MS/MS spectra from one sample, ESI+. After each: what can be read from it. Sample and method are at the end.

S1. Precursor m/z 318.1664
peak 86.0966 100 "C5H12N+"; peak 159.0764 78 "C6H11N2O3+"; peak 141.0664 61 "C6H9N2O2+"; peak 187.0718 54 "C7H11N2O4+"; peak 132.1024 31 "C6H14NO2+"; peak 102.0552 26 "C4H8NO2+"; peak 84.0445 11 "C4H6NO+"; peak 116.0709 11 "C5H10NO2+"; peak 124.0397 8 "C6H6NO2+"; peak 56.0499 6 "C3H6N+"; peak 269.8489 6; peak 195.0706 6; peak 72.1038 6; peak 60.9335 5; peak 70.9584 5
What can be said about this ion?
Tentatively Gly-Glu-Leu, CC(C)CC(NC(=O)C(CCC(=O)O)NC(=O)CN)C(=O)O or a related isomer (C13H23N3O6, [M+H]+). Class: Carboxylic acids and derivatives. Confidence 0.51. RT = 95 s.
Ranked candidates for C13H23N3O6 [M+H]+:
Gly-Glu-Leu, CC(C)CC(NC(=O)C(CCC(=O)O)NC(=O)CN)C(=O)O 0.33
Gly-Glu-Ile, CCC(C)C(NC(=O)C(CCC(=O)O)NC(=O)CN)C(=O)O 0.09
other 0.58

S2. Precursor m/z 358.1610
peak 86.0965 100 "C5H12N+"; peak 132.1023 50 "C6H14NO2+"; peak 72.0810 25 "C4H10N+"; peak 143.1182 23 "C7H15N2O+"; peak 70.0654 18 "C4H8N+"; peak 244.1295 17 "C10H18N3O4+"; peak 84.0445 16 "C4H6NO+"; peak 181.0610 14 "C8H9N2O3+"; peak 171.1130 9 "C8H15N2O2+"; peak 227.0661 7 "C9H11N2O5+"; peak 201.1241 7 "C9H17N2O3+"; peak 87.0998 5; peak 209.0560 5 "C9H9N2O4+"; peak 88.0393 5 "C3H6NO2+"; peak 243.1338 5 "C11H19N2O4+"; peak 247.1292 3; peak 130.0502 3; peak 199.0715 3; peak 229.1181 3; peak 147.0768 3; peak 139.0505 2; peak 215.1385 2; peak 69.0703 2
Which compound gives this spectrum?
Ion C15H24N3O7+, likely [M+H]+ of C15H23N3O7; structure open. Confidence 0.89. RT = 200 s.
Ranked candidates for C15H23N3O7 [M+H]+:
CCC(C)C(NC(=O)C(CC(=O)O)NC(=O)C1CCC(=O)N1)C(=O)O (in silico) 0.14
other 0.86

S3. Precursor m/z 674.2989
peak 70.0654 100 "C4H8N+"; peak 332.1454 77; peak 185.0926 33 "C8H13N2O3+"; peak 72.0811 21 "C4H10N+"; peak 157.0972 18 "C7H13N2O2+"; peak 235.0927 17 "C8H15N2O6+"; peak 333.1482 12; peak 314.1346 3; peak 86.0965 2; peak 217.0816 2; peak 296.1229 2
What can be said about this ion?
Best ion formula, uncertain: C27H44N7O13+. Confidence 0.83. RT = 187 s

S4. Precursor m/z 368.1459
peak 120.0810 100 "C8H10N+"; peak 207.1133 32 "C11H15N2O2+"; peak 221.0771 26 "C7H13N2O6+"; peak 162.0917 25 "C10H12NO+"; peak 235.1074 19 "C12H15N2O3+"; peak 60.0449 12 "C2H6NO+"; peak 352.3350 9; peak 174.9301 8; peak 126.1450 6; peak 201.0598 6; peak 137.8217 6; peak 260.8448 5; peak 53.0228 4
Annotation?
Tentatively Phe-Ser-Asp, NC(Cc1ccccc1)C(=O)NC(CO)C(=O)NC(CC(=O)O)C(=O)O or a related isomer (C16H21N3O7, [M+H]+). Class: Polypeptides. Confidence 0.54. RT = 85 s.
Ranked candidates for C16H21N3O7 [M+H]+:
Phe-Ser-Asp, NC(Cc1ccccc1)C(=O)NC(CO)C(=O)NC(CC(=O)O)C(=O)O 0.54
other 0.46

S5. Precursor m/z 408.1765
peak 70.0655 100 "C4H8N+"; peak 245.1135 72 "C10H17N2O5+"; peak 136.0762 30 "C8H10NO+"; peak 408.1765 8 "precursor"; peak 233.1283 7 "C13H17N2O2+"; peak 334.3279 5; peak 210.7644 5; peak 136.0651 5; peak 228.9314 5; peak 56.9909 4; peak 55.9922 4
Best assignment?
[M+H]+ of C19H25N3O7; probably Tyr-Pro-Glu, NC(Cc1ccc(O)cc1)C(=O)N1CCCC1C(=O)NC(CCC(=O)O)C(=O)O or a near isomer. Class: Polypeptides. Confidence 0.75. RT = 123 s.
Ranked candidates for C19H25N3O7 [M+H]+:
Tyr-Pro-Glu, NC(Cc1ccc(O)cc1)C(=O)N1CCCC1C(=O)NC(CCC(=O)O)C(=O)O 0.75
other 0.25

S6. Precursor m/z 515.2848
peak 244.1291 100 "C10H18N3O4+"; peak 70.0654 40 "C4H8N+"; peak 147.0767 30 "C5H11N2O3+"; peak 86.0965 27 "C5H12N+"; peak 227.1029 5 "C10H15N2O4+"; peak 130.0502 5 "C5H8NO3+"; peak 245.1327 4; peak 255.1523 4; peak 410.4465 4; peak 490.3151 4; peak 307.2482 3; peak 334.8523 3; peak 57.0235 3; peak 61.8864 3; peak 83.0674 3; peak 86.9018 3; peak 58.9189 2
What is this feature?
Tentatively CC(C)CC(N)C(=O)NC(CO)C(=O)N1CCCC1C(=O)NC(C)C(=O)NC(CCC(N)=O)C(=O)O or a related isomer (C22H38N6O8, [M+H]+). Class: Polypeptides. Confidence 0.50. RT = 160 s

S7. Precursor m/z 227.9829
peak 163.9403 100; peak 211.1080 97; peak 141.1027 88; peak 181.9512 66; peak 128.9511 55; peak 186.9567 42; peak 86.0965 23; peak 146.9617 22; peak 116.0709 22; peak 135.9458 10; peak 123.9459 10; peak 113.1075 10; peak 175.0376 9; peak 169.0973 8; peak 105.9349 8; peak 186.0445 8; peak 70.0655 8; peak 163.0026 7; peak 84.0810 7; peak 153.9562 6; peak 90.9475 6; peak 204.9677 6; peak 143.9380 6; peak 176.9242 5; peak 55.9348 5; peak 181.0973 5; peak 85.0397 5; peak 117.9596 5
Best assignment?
Likely inorganic or metal-containing ion. Confidence 0.80. RT = 154 s

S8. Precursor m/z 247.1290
peak 86.0965 100 "C5H12N+"; peak 201.1240 78 "C9H17N2O3+ (CH2O2 lost)"; peak 132.1024 66 "C6H14NO2+"; peak 88.0394 37 "C3H6NO2+"; peak 183.1133 31 "C9H15N2O2+ (CH2O2 + H2O lost)"; peak 181.0612 28 "C8H9N2O3+ (C2H10O2 lost)"; peak 116.0708 26 "C5H10NO2+"; peak 141.1026 21 "C7H13N2O+"; peak 104.0530 21; peak 247.1289 20 "precursor"; peak 70.0655 17 "C4H8N+"; peak 166.0865 15 "C9H12NO2+ (CH7NO3 lost)"; peak 212.0921 15 "C10H14NO4+ (H2O + NH3 lost)"; peak 70.0291 14 "C3H4NO+"; peak 60.0449 13 "C2H6NO+"; peak 187.1082 12 "C8H15N2O3+ (C2H4O2 lost)"; peak 84.0810 12 "C5H10N+"; peak 229.1190 10 "C10H17N2O4+ (H2O lost)"; peak 155.1183 10 "C8H15N2O+ (C2H4O4 lost)"; peak 110.0715 10; peak 56.0500 6 "C3H6N+"; peak 199.0720 6 "C8H11N2O4+ (C2H8O lost)"; peak 202.1275 6; peak 74.0239 5 "C2H4NO2+"; peak 111.0554 5 "C5H7N2O+"; peak 69.0703 5 "C5H9+"; peak 72.0810 4; peak 166.0616 4; peak 227.1264 4; peak 110.0238 4; peak 216.1419 3; peak 169.0978 3; peak 220.9981 3; peak 177.8373 3; peak 139.0506 3; peak 73.9563 3
Which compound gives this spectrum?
Ion C10H19N2O5+, likely [M+H]+ of C10H18N2O5; structure open. Class: Carboxylic acids and derivatives. Confidence 0.96. RT = 81 s.
Ranked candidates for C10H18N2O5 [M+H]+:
Asp-Ile, CCC(C)C(NC(=O)C(N)CC(=O)O)C(=O)O 0.30
aspartylleucine, CC(C)CC(NC(=O)C(N)CC(=O)O)C(=O)O 0.18
other 0.52

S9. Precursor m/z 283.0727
peak 86.0965 100 "C5H12N+"; peak 157.1337 94; peak 70.0655 38 "C4H8N+"; peak 244.1655 22; peak 283.0722 12 "precursor"; peak 84.0809 10 "C5H10N+"; peak 129.1027 10 "C6H13N2O+"; peak 98.0602 8 "C5H8NO+"; peak 147.1129 8 "C6H15N2O2+"; peak 110.0713 7; peak 181.9051 6; peak 84.0447 6 "C4H6NO+"; peak 224.9566 6; peak 269.7336 5; peak 129.0935 5; peak 176.0648 5; peak 166.0261 5
What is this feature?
[M+Na]+ of C10H16N2O4S; probably PyroGlu-Met, CSCCC(NC(=O)C1CCC(=O)N1)C(=O)O or a near isomer. Class: Carboxylic acids and derivatives. Another ion of the same compound would help confirm this. Confidence 0.71. RT = 142 s

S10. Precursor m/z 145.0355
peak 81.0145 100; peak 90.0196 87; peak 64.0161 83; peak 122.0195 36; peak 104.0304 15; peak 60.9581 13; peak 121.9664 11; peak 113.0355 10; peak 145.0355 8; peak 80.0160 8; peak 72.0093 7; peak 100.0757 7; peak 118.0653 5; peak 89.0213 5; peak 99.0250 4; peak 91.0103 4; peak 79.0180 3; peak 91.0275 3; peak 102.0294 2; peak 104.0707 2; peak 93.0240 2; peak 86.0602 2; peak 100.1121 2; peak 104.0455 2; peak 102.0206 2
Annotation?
Unknown. RT = 191 s

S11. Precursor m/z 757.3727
peak 70.0655 100 "C4H8N+"; peak 157.0972 86 "C7H13N2O2+"; peak 185.0925 38 "C8H13N2O3+"; peak 227.1029 26 "C10H15N2O4+"; peak 91.9137 7; peak 575.6337 7; peak 705.5038 6; peak 695.7281 6; peak 167.9745 6; peak 234.7696 6; peak 186.2008 6; peak 187.1057 5; peak 86.0966 5 "C5H12N+"; peak 132.9230 5
Best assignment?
Ion C32H53N8O13+, likely [M+H]+ of C32H52N8O13; structure open. Confidence 0.72. RT = 187 s

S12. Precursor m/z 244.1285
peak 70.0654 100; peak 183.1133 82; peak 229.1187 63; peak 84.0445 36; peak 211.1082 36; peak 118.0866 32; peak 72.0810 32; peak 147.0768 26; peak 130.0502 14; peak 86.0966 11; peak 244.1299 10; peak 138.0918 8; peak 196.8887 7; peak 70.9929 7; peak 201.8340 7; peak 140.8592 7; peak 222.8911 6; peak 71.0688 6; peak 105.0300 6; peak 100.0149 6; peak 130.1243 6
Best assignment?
Fragments with one fitting formula: 147.0768 C5H11N2O3+, 138.0918 C8H12NO+, 130.0502 C5H8NO3+, 118.0866 C5H12NO2+, 86.0966 C5H12N+, 84.0445 C4H6NO+, 72.0810 C4H10N+, 70.0654 C4H8N+. RT = 127 s

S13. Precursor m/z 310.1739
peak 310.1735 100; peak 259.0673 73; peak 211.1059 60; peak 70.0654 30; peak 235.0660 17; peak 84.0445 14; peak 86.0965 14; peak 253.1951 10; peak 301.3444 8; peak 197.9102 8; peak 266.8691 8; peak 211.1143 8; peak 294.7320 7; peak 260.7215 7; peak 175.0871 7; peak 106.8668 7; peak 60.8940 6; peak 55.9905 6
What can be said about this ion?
Ion formula C13H25N3NaO4+; adduct and structure open. This scan alone may not settle the call. RT = 181 s

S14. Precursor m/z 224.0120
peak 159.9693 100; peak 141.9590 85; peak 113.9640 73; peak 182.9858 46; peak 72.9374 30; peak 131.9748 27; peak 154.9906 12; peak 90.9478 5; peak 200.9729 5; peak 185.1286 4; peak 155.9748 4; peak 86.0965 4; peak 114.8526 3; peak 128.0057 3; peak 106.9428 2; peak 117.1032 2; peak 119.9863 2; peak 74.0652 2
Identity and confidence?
Likely inorganic or metal-containing ion. Confidence 0.80. RT = 191 s

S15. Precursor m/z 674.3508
peak 244.1291 100 "C10H18N3O4+"; peak 70.0654 49 "C4H8N+"; peak 147.0767 29 "C5H11N2O3+"; peak 233.1284 14 "C13H17N2O2+"; peak 245.1329 10; peak 227.1026 7 "C10H15N2O4+"; peak 504.2451 7 "C24H34N5O7+"; peak 261.1233 6 "C14H17N2O3+"; peak 130.0502 5 "C5H8NO3+"; peak 143.1182 4 "C7H15N2O+"; peak 171.1129 3; peak 136.0761 3; peak 268.1655 3; peak 72.0810 2; peak 71.0687 2
What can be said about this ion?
Tentatively CC(N)C(=O)NC(C(=O)N1CCCC1C(=O)NC(Cc1ccc(O)cc1)C(=O)N1CCCC1C(=O)NC(CCC(N)=O)C(=O)O)C(C)C or a related isomer (C32H47N7O9, [M+H]+). Class: Carboxylic acids and derivatives. Confidence 0.56. RT = 197 s.
Ranked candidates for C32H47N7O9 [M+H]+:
CC(N)C(=O)NC(C(=O)N1CCCC1C(=O)NC(Cc1ccc(O)cc1)C(=O)N1CCCC1C(=O)NC(CCC(N)=O)C(=O)O)C(C)C 0.56
other 0.44

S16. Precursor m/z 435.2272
peak 70.0654 100 "C4H8N+"; peak 233.1318 98; peak 169.1336 61 "C9H17N2O+"; peak 261.1267 41 "C11H21N2O3S+"; peak 86.0965 39 "C5H12N+"; peak 173.1290 38 "C8H17N2O2+"; peak 336.1810 26; peak 298.1761 23 "C14H24N3O4+"; peak 74.0603 19 "C3H8NO+"; peak 187.1082 19 "C8H15N2O3+"; peak 129.1027 16 "C6H13N2O+"; peak 56.0499 14 "C3H6N+"; peak 130.0324 13 "C5H8NOS+"; peak 141.1026 13 "C7H13N2O+"; peak 234.1350 13; peak 318.1475 11 "C13H24N3O4S+"; peak 72.0810 6 "C4H10N+"; peak 170.1370 6; peak 197.1293 6 "C10H17N2O2+"; peak 226.1186 6 "C10H16N3O3+"; peak 124.1127 5 "C8H14N+"; peak 280.1658 5 "C14H22N3O3+"; peak 110.0714 5 "C5H8N3+"; peak 104.0530 4 "C4H10NS+"; peak 87.0552 4 "C3H7N2O+"; peak 226.1552 4 "C11H20N3O2+"; peak 101.0712 4 "C4H9N2O+"; peak 201.1237 4; peak 128.1070 4; peak 179.9053 4; peak 84.0447 4; peak 148.0435 4; peak 60.0448 4; peak 126.0552 3; peak 69.9014 3; peak 142.8264 3
What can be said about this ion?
Best ion formula, uncertain: C18H35N4O6S+. Confidence 0.82. RT = 196 s

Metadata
Source: Staphylococcus aureus
Acquired on: Q Exactive
Preparation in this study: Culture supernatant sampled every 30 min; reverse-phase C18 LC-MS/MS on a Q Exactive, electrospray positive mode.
This injection: material: culture supernatant; strain: USA300; time: 190 min; medium: cation-adjusted Mueller-Hinton broth; method: C18 reverse phase, positive ESI, Q Exactive
Project: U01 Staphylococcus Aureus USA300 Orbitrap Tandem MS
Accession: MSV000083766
